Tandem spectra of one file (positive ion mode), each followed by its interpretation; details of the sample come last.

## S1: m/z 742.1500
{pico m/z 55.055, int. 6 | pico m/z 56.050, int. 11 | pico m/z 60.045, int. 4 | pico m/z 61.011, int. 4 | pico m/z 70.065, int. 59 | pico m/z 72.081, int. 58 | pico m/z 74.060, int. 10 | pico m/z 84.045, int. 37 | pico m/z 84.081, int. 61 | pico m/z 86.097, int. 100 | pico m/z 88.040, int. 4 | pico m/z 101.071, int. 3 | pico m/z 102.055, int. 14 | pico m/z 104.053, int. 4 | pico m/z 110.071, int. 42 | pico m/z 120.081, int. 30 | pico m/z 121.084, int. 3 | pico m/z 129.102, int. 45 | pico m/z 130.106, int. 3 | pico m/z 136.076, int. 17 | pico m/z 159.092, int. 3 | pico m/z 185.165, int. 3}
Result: No formula scored well. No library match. Elutes at 265 s.

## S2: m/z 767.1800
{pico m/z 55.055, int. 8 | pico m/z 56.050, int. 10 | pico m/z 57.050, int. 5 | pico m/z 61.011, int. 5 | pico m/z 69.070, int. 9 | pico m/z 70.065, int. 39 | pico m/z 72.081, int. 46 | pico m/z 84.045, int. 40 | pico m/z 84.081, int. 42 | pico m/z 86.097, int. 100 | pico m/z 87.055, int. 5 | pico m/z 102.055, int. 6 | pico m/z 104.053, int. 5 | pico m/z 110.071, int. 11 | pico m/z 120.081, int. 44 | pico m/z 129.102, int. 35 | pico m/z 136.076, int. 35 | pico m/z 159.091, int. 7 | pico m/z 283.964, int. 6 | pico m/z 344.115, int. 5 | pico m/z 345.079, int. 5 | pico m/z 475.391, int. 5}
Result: No formula scored well. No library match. Elutes at 303 s.

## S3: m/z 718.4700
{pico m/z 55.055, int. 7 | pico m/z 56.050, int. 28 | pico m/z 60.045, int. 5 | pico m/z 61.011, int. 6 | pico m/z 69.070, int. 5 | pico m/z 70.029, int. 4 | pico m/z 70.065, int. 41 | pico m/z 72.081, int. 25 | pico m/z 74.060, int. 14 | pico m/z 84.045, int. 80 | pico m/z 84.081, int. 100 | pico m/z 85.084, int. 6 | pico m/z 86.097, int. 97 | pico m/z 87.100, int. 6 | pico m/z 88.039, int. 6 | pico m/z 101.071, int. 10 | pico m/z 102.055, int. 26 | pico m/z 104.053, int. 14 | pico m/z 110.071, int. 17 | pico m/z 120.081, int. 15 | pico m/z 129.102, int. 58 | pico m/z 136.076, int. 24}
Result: No formula scored well. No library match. Elutes at 266 s.

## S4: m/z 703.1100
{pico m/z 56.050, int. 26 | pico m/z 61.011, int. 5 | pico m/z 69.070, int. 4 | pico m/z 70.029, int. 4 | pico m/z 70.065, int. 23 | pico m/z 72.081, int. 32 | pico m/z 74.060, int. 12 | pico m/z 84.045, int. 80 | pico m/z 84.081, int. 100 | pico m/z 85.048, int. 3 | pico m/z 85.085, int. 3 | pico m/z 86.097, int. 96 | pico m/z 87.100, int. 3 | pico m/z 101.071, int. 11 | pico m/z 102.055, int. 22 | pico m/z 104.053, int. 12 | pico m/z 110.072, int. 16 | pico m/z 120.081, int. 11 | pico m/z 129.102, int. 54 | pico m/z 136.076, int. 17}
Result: No formula scored well. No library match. Elutes at 268 s.

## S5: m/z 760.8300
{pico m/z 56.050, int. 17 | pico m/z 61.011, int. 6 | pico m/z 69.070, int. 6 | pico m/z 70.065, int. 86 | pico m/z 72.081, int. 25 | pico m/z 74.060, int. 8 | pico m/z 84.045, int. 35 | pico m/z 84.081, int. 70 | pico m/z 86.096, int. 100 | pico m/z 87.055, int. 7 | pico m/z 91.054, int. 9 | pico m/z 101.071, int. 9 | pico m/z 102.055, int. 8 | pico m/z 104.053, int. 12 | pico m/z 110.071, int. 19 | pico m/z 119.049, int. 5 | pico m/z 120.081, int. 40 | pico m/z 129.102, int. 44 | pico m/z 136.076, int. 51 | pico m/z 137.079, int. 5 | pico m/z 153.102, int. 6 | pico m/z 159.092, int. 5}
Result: No formula scored well. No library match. Elutes at 269 s.

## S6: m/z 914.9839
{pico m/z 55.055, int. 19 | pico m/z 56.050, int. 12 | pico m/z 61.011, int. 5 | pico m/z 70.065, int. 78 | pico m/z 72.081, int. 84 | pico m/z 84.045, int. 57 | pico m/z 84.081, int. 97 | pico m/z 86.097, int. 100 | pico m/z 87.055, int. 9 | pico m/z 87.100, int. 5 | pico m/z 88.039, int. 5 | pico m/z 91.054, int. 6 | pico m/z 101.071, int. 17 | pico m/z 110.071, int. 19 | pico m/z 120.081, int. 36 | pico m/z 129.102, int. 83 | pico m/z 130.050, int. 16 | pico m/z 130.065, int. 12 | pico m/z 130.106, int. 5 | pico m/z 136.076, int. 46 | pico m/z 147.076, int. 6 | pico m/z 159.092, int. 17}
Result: No formula scored well. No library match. Elutes at 276 s.

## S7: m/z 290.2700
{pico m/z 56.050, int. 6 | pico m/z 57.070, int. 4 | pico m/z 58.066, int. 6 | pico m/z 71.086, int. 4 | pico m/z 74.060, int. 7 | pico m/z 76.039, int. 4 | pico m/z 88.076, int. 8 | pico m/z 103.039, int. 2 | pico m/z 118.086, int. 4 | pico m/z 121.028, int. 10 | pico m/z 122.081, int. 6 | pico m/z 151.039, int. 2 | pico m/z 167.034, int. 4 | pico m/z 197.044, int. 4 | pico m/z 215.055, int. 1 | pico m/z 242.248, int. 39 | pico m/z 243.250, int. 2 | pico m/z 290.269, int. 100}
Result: Likely formula C16H35NO3 ([M+H]+, ion C16H36NO3+). Class: Organonitrogen compounds. Confidence 0.87. Elutes at 304 s.
Possible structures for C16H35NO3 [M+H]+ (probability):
N,N-bis(2-hydroxyethyl)dodecan-1-amine oxide, CCCCCCCCCCCC[N+]([O-])(CCO)CCO: 0.49
not listed: 0.51

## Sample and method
Sample origin: Mus musculus
Acquired on: Q Exactive
This injection: sex: female; material: bladder; extract: methanol-water (1:1); method: C18 reverse phase, positive ESI, Q Exactive
Dataset: ABX 3D Mouse Plates 17-21
